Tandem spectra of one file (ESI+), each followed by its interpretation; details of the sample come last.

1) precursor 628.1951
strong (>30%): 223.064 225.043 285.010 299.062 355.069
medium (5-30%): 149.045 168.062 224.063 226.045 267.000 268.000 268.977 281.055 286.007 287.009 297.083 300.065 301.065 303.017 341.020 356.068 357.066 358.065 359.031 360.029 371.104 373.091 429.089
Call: Reads as siloxane background ion. tR 9.2 min.

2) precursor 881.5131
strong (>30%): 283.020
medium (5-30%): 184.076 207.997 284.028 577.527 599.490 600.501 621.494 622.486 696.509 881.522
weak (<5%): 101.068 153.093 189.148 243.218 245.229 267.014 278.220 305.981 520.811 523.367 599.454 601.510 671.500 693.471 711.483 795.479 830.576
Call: Likely formula C45H79O13P ([M+Na]+, ion C45H79NaO13P+). tR 13.2 min.

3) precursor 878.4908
strong (>30%): 184.073 207.995
medium (5-30%): 185.076 207.958 693.500
weak (<5%): 140.993 145.103 181.098 217.161 240.187 281.267 305.191 [C22H25O+] 305.995 337.273 341.299 822.509 876.601
Call: Tentative composition C48H74NNaO10P+. This scan alone may not settle the call. tR 8.9 min.

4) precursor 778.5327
strong (>30%): 184.074
medium (5-30%): 185.076 224.066 [C7H15NO5P+] 355.067 356.071 639.541
weak (<5%): 124.091 146.983 168.138 187.104 216.180 361.027 383.314 [C23H43O4+] 387.292 778.534 [C44H77NO8P+ (precursor)]
Call: Likely formula C44H76NO8P ([M+H]+, ion C44H77NO8P+). tR 10.2 min.

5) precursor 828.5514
strong (>30%): 184.073 645.489
medium (5-30%): 104.106 [C5H14NO+] 106.080 141.056 146.983 [C4H4O4P+] 147.076 184.035 [C4H11NO5P+] 199.040 [C12H7O3+] 282.269 285.048 291.205 291.929 300.288 [C18H38NO2+] 322.023 369.352 [C27H45+] 370.354 452.962 513.251 623.517 624.490 646.480 647.491 769.426 769.476 [C45H70O8P+] 770.484 771.473 828.539
Call: Tentative composition C48H79NO8P+. tR 10.6 min.

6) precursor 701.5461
strong (>30%): 315.193 333.203 701.545 [C45H74NaO4+ (precursor)]
medium (5-30%): 223.067 316.196 334.207 683.530 [C45H72NaO3+]
weak (<5%): 107.093 109.100 135.109 184.077 195.102 219.099 227.025 247.089 285.015 299.052 315.134 317.147 331.179 332.184 335.200 341.100 359.039 369.353 370.356 684.558 685.561
Call: Likely formula C45H74O4 ([M+Na]+, ion C45H74NaO4+). This scan alone may not settle the call. tR 12.3 min.

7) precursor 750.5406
strong (>30%): 184.073
medium (5-30%): 93.071 [C7H9+] 95.086 [C7H11+] 146.978 159.119 185.071 191.118 206.020 [C6H9NO5P+] 211.111 [C15H15O+] 265.191 [C13H30O3P+] 310.958 317.979 341.307 375.018 387.302 388.280 473.033 489.305 589.454 607.454 609.539 628.359 663.472 [C39H68O6P+] 666.486 [C38H69NO6P+]
Call: Likely formula C43H78NO8P ([M+H-H2O]+, ion C43H77NO7P+). tR 8.1 min.

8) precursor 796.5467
strong (>30%): 184.073
medium (5-30%): 185.078 613.479 614.476 737.469 [C39H71NaO9P+]
weak (<5%): 91.056 146.984 283.016 611.455 612.460 614.418 735.417 735.452 736.471 738.469 740.493 778.532 794.449 794.496
Call: Tentative composition C42H80NNaO9P+. tR 8.3 min.

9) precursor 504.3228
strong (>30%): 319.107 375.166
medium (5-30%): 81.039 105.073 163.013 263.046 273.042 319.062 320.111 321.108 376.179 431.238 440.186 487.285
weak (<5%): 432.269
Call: Tentative composition C29H47NO4P+. This scan alone may not settle the call. Some main peaks are unassigned, so the spectrum may be mixed. tR 8.2 min.

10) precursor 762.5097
strong (>30%): 184.074
medium (5-30%): 104.104 107.084 111.120 145.105 164.007 185.076 186.077 323.199 602.530 [C42H68NO+] 621.486 [C41H65O4+] 622.499 623.498 625.511 760.479
weak (<5%): 91.053 [C7H7+] 131.047 143.087 157.107 159.084 221.228 [C16H29+] 239.230 283.199 313.273 [C19H37O3+] 385.263 502.326 [C26H49NO6P+] 622.561 624.512
Call: Tentative composition C43H73NO8P+. This scan alone may not settle the call. tR 8.7 min.

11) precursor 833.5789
strong (>30%): 184.073
medium (5-30%): 185.077 361.272 [C23H37O3+] 374.272 647.506 648.505 649.512
weak (<5%): 86.096 95.089 103.051 121.104 131.084 133.102 145.104 147.121 157.082 159.088 171.078 173.135 177.150 184.033 203.186 214.171 367.254 573.488 770.474 771.483 829.511
Call: Tentative composition C47H82N2O8P+. tR 10.0 min.

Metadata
Source: Mus musculus
MS platform: maXis
Study design: Blood samples from antibiotic-treated mice were profiled by mass spectrometry.
Method: maXis qTOF
Material: blood
Study: Antibiotic Mice blood 2.11.19
Keywords: antibiotics
Accession: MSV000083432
